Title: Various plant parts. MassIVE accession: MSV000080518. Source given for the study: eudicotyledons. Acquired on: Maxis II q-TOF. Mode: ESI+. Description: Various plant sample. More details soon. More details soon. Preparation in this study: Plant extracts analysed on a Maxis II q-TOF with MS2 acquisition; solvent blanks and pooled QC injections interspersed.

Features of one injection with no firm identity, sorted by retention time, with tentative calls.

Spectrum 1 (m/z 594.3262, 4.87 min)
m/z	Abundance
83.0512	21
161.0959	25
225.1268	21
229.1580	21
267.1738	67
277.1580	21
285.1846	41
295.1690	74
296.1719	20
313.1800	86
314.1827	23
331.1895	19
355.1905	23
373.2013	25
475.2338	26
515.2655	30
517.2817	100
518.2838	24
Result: Formula candidates: C31H48NO10+ (96% of fragment height). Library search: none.

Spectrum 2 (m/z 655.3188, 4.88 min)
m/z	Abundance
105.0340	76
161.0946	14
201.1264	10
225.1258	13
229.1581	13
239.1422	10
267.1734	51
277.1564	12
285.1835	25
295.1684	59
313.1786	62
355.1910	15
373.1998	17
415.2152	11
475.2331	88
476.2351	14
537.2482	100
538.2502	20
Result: Tentative composition C35H47N2O10+. Another ion of the same compound would help confirm this.
Peak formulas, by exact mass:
- 105.0340 C7H5O+
- 161.0946 C11H13O+
- 201.1264 C14H17O+
- 225.1258 C16H17O+
- 229.1581 C16H21O+
- 239.1422 C17H19O+
- 267.1734 C19H23O+
- 295.1684 C20H23O2+
- 355.1910 C22H27O4+

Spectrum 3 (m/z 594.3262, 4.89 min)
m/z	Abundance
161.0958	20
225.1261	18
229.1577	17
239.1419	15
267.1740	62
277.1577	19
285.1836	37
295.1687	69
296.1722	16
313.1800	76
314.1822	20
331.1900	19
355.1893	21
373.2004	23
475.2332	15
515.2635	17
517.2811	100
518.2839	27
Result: Formula candidates: C31H48NO10+ (100% of fragment height). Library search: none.

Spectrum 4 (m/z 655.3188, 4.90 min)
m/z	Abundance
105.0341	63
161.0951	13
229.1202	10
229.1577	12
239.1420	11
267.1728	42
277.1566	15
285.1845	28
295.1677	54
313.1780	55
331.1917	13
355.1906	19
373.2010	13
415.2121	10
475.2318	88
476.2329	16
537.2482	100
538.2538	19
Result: Tentative composition C35H47N2O10+. Another ion of the same compound would help confirm this.
Peak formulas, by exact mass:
- 105.0341 C7H5O+
- 161.0951 C11H13O+
- 229.1577 C16H21O+
- 239.1420 C17H19O+
- 285.1845 C19H25O2+
- 331.1917 C20H27O4+
- 355.1906 C22H27O4+
- 373.2010 C22H29O5+
- 415.2121 C24H31O6+

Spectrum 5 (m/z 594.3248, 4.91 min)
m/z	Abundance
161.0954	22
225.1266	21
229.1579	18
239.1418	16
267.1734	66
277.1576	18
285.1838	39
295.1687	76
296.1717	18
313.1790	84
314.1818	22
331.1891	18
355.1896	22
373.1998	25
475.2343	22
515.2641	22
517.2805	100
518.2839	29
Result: Tentatively CCC(C)C(=O)OC1C(C)C(=O)C23CC(C)C(OC(C)=O)C2(C=C(C)C(OC(C)=O)C(OC(C)=O)C2C1C2(C)C)O3 or a related isomer (C31H44O10, [M+NH4]+). Likely class: Prenol lipids.
Peak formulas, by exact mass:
- 161.0954 C11H13O+
- 225.1266 C16H17O+
- 229.1579 C16H21O+
- 239.1418 C17H19O+
- 267.1734 C19H23O+
- 277.1576 C20H21O+
- 285.1838 C19H25O2+
- 295.1687 C20H23O2+
- 313.1790 C20H25O3+
- 331.1891 C20H27O4+
- 355.1896 C22H27O4+
- 373.1998 C22H29O5+
- 475.2343 C26H35O8+
- 515.2641 C29H39O8+
- 517.2805 C29H41O8+

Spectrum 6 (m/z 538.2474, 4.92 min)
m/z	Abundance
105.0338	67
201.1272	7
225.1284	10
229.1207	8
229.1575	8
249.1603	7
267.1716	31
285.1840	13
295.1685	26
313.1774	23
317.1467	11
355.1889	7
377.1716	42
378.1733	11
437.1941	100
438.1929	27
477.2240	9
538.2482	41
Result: Formula candidates: C27H40NO8S+ (97% of fragment height). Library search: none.

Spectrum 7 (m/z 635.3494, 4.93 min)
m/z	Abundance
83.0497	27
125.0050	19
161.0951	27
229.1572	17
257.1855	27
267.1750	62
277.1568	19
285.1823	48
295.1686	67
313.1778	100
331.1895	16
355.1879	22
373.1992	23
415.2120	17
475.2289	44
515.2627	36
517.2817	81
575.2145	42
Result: Tentative composition C33H51N2O10+. Another ion of the same compound would help confirm this.
Peak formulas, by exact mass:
- 83.0497 C5H7O+
- 161.0951 C11H13O+
- 229.1572 C16H21O+
- 257.1855 C13H25N2O3+
- 267.1750 C19H23O+
- 295.1686 C20H23O2+
- 415.2120 C24H31O6+
- 517.2817 C29H41O8+

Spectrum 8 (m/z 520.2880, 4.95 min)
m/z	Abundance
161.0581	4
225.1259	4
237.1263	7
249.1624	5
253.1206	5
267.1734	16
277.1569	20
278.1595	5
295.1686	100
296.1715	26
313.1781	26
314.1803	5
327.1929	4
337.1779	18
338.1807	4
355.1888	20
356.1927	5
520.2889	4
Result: Likely formula C28H38O8 ([M+NH4]+, ion C28H42NO8+). Likely class: Prenol lipids.
Peak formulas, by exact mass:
- 237.1263 C17H17O+
- 249.1624 C19H21+
- 253.1206 C17H17O2+
- 267.1734 C19H23O+
- 277.1569 C20H21O+
- 295.1686 C20H23O2+
- 313.1781 C20H25O3+
- 355.1888 C22H27O4+
- 520.2889 C28H42NO8+ (precursor)

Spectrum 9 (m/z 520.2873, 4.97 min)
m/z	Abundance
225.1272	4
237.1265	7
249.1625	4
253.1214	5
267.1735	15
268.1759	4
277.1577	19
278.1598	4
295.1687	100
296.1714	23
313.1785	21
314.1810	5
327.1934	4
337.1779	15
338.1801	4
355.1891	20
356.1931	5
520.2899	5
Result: Likely formula C28H38O8 ([M+NH4]+, ion C28H42NO8+). Likely class: Prenol lipids.
Peak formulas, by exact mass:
- 225.1272 C16H17O+
- 237.1265 C17H17O+
- 253.1214 C17H17O2+
- 267.1735 C19H23O+
- 277.1577 C20H21O+
- 295.1687 C20H23O2+
- 313.1785 C20H25O3+
- 355.1891 C22H27O4+
- 520.2899 C28H42NO8+ (precursor)

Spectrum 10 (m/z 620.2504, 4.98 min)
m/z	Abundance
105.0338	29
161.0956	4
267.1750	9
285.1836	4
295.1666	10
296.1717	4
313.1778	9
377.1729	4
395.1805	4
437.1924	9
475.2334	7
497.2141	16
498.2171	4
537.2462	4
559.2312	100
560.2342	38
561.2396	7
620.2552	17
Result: Formula candidates: C27H42NO15+ (100% of fragment height); C34H38NO10+ (100% of fragment height). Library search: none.

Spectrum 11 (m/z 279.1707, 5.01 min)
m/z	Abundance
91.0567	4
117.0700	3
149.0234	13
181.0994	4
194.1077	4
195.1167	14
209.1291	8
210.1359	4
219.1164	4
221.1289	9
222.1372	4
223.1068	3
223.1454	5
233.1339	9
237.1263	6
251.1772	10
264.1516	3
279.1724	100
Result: Tentative composition C20H23O+. Possibly formed in the source.
Peak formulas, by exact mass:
- 117.0700 C9H9+
- 181.0994 C14H13+
- 195.1167 C15H15+
- 219.1164 C17H15+
- 223.1454 C17H19+
- 233.1339 C18H17+
- 237.1263 C17H17O+
- 251.1772 C19H23+
- 279.1724 C20H23O+ (precursor)

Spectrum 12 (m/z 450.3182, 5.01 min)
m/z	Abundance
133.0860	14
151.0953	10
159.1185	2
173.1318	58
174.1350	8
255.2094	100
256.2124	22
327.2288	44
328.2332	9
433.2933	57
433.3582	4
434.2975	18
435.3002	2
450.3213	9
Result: [M+NH4]+ of C26H40O5; best candidate, uncertain: CC(C)c1ccc2c(c1)CCC1C(C)(C(=O)OCCOCCOCCO)CCCC21C.
Peak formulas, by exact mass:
- 151.0953 C6H15O4+
- 173.1318 C13H17+
- 255.2094 C19H27+
- 433.2933 C26H41O5+
- 450.3213 C26H44NO5+ (precursor)
Chance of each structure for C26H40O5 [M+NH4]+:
- CC(C)c1ccc2c(c1)CCC1C(C)(C(=O)OCCOCCOCCO)CCCC21C (0.64)
- other (0.36)

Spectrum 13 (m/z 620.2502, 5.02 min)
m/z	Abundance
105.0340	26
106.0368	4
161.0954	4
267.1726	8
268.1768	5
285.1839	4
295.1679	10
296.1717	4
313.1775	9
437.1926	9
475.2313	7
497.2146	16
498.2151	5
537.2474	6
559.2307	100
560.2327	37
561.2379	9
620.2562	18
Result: Formula candidates: C34H38NO10+ (97% of fragment height). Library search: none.

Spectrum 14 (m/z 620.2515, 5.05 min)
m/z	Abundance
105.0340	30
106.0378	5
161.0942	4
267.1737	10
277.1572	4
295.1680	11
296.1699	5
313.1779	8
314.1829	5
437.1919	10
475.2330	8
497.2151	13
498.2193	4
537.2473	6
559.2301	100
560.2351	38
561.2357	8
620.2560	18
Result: Formula candidates: C34H38NO10+ (97% of fragment height). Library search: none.

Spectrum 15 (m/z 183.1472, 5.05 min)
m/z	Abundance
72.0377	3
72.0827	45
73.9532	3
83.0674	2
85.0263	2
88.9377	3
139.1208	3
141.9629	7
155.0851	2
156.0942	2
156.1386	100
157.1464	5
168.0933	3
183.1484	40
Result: Likely formula C10H18N2O ([M+H]+, ion C10H19N2O+). A better scan would help confirm this.
Peak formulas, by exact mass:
- 156.1386 C9H18NO+
- 183.1484 C10H19N2O+ (precursor)
Chance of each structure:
- N-(1-cyano-2-methylpropyl)-3-methylbutanamide, CC(C)CC(=O)NC(C#N)C(C)C as [M+H]+ (0.07)
- Valrocemide, CCCC(CCC)C(=O)NCC(N)=O as [M+H-H2O]+ (0.04)
- N-(1-cyano-2-methylpropyl)-2,2-dimethylpropanamide, CC(C)C(C#N)NC(=O)C(C)(C)C as [M+H]+ (0.03)
- other (0.86)

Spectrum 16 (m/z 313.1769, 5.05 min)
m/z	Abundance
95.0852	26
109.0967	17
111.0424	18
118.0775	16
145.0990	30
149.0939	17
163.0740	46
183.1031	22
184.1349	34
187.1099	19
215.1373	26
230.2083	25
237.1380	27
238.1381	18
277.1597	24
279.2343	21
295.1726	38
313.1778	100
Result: Tentative composition C20H25O3+. A better scan would help confirm this.

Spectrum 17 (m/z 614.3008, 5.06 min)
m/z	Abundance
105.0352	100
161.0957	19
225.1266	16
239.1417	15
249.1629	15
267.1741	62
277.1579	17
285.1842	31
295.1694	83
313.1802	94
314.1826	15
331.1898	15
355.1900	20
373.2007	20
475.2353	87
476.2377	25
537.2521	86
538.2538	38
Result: Likely formula C33H40O10 ([M+NH4]+, ion C33H44NO10+).
Peak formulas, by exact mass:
- 161.0957 C11H13O+
- 225.1266 C16H17O+
- 239.1417 C17H19O+
- 249.1629 C19H21+
- 267.1741 C19H23O+
- 277.1579 C20H21O+
- 285.1842 C19H25O2+
- 295.1694 C20H23O2+
- 313.1802 C20H25O3+
- 331.1898 C20H27O4+
- 355.1900 C22H27O4+
- 373.2007 C22H29O5+
- 475.2353 C26H35O8+
- 537.2521 C31H37O8+

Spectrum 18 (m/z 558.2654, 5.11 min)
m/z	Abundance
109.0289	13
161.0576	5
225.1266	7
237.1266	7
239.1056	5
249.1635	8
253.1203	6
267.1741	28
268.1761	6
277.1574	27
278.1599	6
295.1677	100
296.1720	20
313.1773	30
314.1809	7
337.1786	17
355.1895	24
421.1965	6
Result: Tentative composition C30H40NO9+.
Peak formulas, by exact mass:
- 109.0289 C6H5O2+
- 161.0576 C10H9O2+
- 225.1266 C16H17O+
- 237.1266 C17H17O+
- 239.1056 C16H15O2+
- 249.1635 C19H21+
- 253.1203 C17H17O2+
- 267.1741 C19H23O+
- 277.1574 C20H21O+
- 295.1677 C20H23O2+
- 313.1773 C20H25O3+
- 337.1786 C22H25O3+
- 355.1895 C22H27O4+
- 421.1965 C26H29O5+

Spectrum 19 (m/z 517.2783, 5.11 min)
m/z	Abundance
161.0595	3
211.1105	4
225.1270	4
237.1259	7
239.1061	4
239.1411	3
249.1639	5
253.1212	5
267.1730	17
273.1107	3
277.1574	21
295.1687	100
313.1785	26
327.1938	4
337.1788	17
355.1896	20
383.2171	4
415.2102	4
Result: Formula candidates: C29H41O8+ (100% of fragment height). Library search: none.

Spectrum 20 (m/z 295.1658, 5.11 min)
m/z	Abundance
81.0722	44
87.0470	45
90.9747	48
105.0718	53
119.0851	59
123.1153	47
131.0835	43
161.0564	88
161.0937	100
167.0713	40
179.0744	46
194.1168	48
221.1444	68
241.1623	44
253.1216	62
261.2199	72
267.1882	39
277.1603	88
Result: Tentative composition C20H23O2+. A better scan would help confirm this. Much of the strong signal is not assigned to this ion.

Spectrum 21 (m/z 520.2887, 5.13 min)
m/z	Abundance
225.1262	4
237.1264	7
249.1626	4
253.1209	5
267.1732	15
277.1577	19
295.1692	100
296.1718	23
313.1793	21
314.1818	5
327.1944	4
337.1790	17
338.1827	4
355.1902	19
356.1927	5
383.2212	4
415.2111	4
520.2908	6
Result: Likely formula C28H38O8 ([M+NH4]+, ion C28H42NO8+). Likely class: Prenol lipids.
Peak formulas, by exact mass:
- 237.1264 C17H17O+
- 249.1626 C19H21+
- 253.1209 C17H17O2+
- 267.1732 C19H23O+
- 277.1577 C20H21O+
- 295.1692 C20H23O2+
- 313.1793 C20H25O3+
- 355.1902 C22H27O4+
- 383.2212 C24H31O4+
- 520.2908 C28H42NO8+ (precursor)

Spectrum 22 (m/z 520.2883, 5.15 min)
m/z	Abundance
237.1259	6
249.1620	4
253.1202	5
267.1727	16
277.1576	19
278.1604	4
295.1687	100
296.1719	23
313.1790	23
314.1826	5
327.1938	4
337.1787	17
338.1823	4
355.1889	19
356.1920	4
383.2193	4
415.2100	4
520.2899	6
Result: Likely formula C28H38O8 ([M+NH4]+, ion C28H42NO8+). Likely class: Prenol lipids.
Peak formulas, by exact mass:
- 237.1259 C17H17O+
- 249.1620 C19H21+
- 253.1202 C17H17O2+
- 267.1727 C19H23O+
- 277.1576 C20H21O+
- 295.1687 C20H23O2+
- 313.1790 C20H25O3+
- 355.1889 C22H27O4+
- 415.2100 C24H31O6+
- 520.2899 C28H42NO8+ (precursor)

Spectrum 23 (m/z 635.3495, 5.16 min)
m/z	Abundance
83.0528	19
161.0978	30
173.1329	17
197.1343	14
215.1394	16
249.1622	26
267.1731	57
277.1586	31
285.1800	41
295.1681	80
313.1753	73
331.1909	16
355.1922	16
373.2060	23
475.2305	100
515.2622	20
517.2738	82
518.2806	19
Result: Tentative composition C33H51N2O10+. Another ion of the same compound would help confirm this.
Peak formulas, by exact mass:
- 173.1329 C13H17+
- 197.1343 C15H17+
- 215.1394 C10H19N2O3+
- 267.1731 C19H23O+
- 277.1586 C20H21O+
- 285.1800 C14H25N2O4+
- 313.1753 C15H25N2O5+
- 331.1909 C20H27O4+
- 373.2060 C15H33O10+

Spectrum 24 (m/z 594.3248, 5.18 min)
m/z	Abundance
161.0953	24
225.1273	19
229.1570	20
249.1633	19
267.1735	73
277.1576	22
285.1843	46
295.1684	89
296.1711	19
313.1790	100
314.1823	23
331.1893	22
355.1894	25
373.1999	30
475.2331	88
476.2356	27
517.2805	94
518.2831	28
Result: Tentatively CCC(C)C(=O)OC1C(C)C(=O)C23CC(C)C(OC(C)=O)C2(C=C(C)C(OC(C)=O)C(OC(C)=O)C2C1C2(C)C)O3 or a related isomer (C31H44O10, [M+NH4]+). Likely class: Prenol lipids.
Peak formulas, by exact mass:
- 161.0953 C11H13O+
- 225.1273 C16H17O+
- 229.1570 C16H21O+
- 249.1633 C19H21+
- 267.1735 C19H23O+
- 277.1576 C20H21O+
- 285.1843 C19H25O2+
- 295.1684 C20H23O2+
- 313.1790 C20H25O3+
- 331.1893 C20H27O4+
- 355.1894 C22H27O4+
- 373.1999 C22H29O5+
- 475.2331 C26H35O8+
- 517.2805 C29H41O8+

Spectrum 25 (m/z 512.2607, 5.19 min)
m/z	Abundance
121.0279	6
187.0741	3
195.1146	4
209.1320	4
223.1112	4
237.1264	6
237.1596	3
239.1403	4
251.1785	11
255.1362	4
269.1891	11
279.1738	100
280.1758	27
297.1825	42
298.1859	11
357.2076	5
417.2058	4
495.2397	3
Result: Tentative composition C29H38NO7+.
Peak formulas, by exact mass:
- 121.0279 C7H5O2+
- 237.1264 C17H17O+
- 251.1785 C19H23+
- 269.1891 C19H25O+
- 279.1738 C20H23O+
- 297.1825 C20H25O2+
- 357.2076 C22H29O4+
- 417.2058 C27H29O4+
